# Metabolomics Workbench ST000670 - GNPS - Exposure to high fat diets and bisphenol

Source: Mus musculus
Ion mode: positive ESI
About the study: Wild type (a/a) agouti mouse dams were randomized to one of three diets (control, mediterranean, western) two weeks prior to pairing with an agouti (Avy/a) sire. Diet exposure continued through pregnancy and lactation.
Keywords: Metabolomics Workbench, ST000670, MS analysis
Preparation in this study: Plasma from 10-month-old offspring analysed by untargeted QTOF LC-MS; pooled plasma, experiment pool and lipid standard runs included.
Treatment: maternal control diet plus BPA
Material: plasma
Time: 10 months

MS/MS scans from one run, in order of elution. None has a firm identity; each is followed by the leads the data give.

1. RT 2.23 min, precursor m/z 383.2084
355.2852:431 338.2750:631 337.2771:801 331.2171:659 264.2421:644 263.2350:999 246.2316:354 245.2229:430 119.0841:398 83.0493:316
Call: No formula scored well. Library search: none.

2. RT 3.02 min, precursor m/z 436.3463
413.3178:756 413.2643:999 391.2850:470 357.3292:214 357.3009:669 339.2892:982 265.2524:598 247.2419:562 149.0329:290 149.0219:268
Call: No formula scored well. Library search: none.

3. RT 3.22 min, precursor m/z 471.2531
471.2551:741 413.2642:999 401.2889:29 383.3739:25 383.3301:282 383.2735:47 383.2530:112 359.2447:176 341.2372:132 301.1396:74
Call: Formula candidates: C23H39N2O6S+ (score 0.16, explains 72%). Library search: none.

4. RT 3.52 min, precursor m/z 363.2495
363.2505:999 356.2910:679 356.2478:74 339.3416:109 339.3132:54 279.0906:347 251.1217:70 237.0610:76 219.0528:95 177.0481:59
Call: Ion formula C20H36NaO4+; adduct and structure open. This ion alone may not settle the call. Much of the strong signal is not assigned to this ion.

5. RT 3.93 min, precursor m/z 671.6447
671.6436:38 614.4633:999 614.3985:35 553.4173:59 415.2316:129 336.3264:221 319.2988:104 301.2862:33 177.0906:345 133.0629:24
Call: Ion formula probably C44H83N2O2+. This ion alone may not settle the call. Much of the strong signal is not assigned to this ion.

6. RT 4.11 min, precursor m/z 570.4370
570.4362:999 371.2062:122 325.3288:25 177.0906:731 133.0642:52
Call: Formula candidates: C32H60NO7+ (score 0.56, explains 77%). Under C32H60NO7+: fragments: 371.2062 C19H31O7+, 177.0906 C11H13O2+, 133.0642 C9H9O+. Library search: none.

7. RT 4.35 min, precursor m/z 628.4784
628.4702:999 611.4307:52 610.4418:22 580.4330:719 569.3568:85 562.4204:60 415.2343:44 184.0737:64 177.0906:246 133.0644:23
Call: Formula candidates: C35H66NO8+ (score 0.44, explains 67%). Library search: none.

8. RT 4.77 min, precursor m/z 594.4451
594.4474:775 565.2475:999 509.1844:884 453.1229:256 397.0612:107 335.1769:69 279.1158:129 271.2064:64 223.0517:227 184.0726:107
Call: Ion formula probably C31H65NO7P+. Much of the strong signal is not assigned to this ion.
